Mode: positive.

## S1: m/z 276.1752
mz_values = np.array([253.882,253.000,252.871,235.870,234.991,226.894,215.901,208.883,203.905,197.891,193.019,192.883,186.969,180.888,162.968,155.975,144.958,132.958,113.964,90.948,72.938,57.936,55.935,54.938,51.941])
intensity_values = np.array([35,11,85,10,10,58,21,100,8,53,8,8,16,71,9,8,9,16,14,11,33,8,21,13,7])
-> Reads as inorganic or metal-containing ion. Estimated probability 0.80. Retention 0.2 min.

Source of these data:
Source given for the study: chemicals
Acquired on: Q Exactive Plus
Dose: 10 uM
Material: carnitine
Time: 45 min
Setting: Floor surface
Study: Swabbing Project Massive Documents data
